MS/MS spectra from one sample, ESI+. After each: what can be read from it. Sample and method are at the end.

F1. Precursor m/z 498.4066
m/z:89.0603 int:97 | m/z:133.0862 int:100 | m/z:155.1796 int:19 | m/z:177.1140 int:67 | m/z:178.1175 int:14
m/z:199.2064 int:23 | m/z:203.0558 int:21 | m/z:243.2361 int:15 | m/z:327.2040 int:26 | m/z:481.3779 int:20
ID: Mass differences fit NH3 to 481.3779. By mass alone: 155.1796 C11H23+, 133.0862 C6H13O3+, 89.0603 C4H9O2+. Retention time: 418 s.

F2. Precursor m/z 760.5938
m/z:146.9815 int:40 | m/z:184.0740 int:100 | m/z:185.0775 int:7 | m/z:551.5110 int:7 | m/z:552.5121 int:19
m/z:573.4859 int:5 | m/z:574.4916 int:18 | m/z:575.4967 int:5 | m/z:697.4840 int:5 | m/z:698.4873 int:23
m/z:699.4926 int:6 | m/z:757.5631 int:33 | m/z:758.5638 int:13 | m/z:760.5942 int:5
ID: C41H83N3O7P+; most likely C41H79N2O7P as [M+NH4]+. No structure assigned. Retention time: 511 s.
Peak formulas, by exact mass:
m/z 184.0740 C12H10NO+
m/z 551.5110 C34H67N2O3+
m/z 552.5121 C38H66NO+
m/z 574.4916 C33H69NO4P+
m/z 760.5942 C41H83N3O7P+ (precursor)

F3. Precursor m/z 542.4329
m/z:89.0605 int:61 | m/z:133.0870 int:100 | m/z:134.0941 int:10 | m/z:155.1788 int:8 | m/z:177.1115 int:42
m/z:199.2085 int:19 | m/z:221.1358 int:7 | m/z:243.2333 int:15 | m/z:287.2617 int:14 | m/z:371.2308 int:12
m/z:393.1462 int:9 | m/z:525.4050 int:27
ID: Mass differences fit NH3 to 525.4050. By mass alone: 155.1788 C11H23+. Retention time: 418 s.

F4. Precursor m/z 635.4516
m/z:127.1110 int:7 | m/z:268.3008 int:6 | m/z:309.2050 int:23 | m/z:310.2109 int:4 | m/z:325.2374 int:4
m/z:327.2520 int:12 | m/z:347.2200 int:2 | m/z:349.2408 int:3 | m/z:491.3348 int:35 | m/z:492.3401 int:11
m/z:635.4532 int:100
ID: Candidate ion formulas, none certain: C37H63O8+ 0.43. Retention time: 620 s.

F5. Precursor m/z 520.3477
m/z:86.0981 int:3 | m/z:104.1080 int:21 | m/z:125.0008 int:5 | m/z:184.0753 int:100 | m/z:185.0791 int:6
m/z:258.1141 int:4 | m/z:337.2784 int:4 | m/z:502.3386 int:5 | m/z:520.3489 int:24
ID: Unknown. Retention time: 379 s.

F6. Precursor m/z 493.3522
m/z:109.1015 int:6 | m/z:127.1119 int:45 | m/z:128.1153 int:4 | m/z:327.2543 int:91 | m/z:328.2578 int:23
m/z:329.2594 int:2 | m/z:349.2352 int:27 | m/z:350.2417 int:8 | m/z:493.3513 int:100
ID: Ion formula probably C27H50NaO6+. Retention time: 587 s.

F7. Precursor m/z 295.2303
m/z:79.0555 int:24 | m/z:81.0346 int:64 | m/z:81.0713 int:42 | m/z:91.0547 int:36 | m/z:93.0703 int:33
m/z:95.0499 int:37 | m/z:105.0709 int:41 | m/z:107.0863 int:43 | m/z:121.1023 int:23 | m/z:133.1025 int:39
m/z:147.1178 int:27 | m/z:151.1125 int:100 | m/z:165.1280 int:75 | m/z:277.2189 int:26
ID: Mass differences fit H2O to 277.2189. By mass alone: 93.0703 C7H9+, 91.0547 C7H7+. Retention time: 408 s.

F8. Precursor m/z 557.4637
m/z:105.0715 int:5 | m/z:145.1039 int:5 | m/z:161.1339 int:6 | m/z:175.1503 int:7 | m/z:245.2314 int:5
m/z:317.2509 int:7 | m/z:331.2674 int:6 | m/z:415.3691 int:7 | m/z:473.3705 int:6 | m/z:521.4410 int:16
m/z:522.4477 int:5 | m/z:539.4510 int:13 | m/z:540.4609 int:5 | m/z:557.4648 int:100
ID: Mass differences fit H2O to 539.4510, 2 H2O to 521.4410. Retention time: 394 s.

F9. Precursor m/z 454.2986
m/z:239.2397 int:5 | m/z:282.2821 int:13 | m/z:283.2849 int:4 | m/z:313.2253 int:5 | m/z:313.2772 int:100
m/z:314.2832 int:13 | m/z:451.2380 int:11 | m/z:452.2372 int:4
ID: Candidate ion formulas, none certain: C25H44NO4S+ 0.08. Retention time: 389 s.

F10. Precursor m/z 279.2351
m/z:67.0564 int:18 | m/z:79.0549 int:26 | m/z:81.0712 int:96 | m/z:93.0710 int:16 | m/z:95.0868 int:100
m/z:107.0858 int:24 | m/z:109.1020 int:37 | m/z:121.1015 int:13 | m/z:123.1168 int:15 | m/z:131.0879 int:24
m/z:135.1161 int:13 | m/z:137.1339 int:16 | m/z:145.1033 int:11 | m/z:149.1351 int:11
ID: By mass alone: 79.0549 C6H7+. Retention time: 395 s.

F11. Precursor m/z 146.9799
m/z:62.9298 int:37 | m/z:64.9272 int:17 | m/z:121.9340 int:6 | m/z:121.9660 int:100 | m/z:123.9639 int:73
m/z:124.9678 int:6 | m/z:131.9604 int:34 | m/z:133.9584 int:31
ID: Reads as inorganic or metal-containing ion. Retention time: 728 s.

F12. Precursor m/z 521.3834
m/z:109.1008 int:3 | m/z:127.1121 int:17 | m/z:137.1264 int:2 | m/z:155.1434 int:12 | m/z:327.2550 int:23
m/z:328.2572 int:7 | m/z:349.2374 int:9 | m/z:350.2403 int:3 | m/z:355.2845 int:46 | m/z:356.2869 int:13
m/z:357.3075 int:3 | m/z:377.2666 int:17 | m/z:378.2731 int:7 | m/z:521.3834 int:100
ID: By mass alone: 155.1434 C10H19O+, 127.1121 C8H15O+, 109.1008 C8H13+. Retention time: 613 s.

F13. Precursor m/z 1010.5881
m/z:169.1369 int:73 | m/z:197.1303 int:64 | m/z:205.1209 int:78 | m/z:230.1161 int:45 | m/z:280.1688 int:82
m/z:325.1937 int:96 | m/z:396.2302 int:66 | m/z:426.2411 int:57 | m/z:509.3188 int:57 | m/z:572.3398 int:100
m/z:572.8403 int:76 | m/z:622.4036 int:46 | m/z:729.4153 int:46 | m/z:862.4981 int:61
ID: Unassigned. Retention time: 273 s.

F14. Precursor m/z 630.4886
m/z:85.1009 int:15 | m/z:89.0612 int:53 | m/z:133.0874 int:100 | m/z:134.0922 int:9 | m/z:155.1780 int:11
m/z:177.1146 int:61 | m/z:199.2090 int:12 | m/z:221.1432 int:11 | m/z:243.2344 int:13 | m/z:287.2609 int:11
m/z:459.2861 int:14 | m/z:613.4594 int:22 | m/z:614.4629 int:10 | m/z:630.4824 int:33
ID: Mass differences fit NH3 to 613.4594. By mass alone: 155.1780 C11H23+, 85.1009 C6H13+. Retention time: 417 s.

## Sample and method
Source: Homo sapiens
Instrument: maXis
Study design: Human breast milk from mothers of late preterm infants was profiled by untargeted metabolomics.
Preparation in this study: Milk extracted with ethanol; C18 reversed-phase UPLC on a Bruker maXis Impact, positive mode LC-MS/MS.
Extract: ethanol
Method: C18 RP-UPLC, positive mode, Bruker maXis Impact
Clinical group: healthy
Material: breast milk
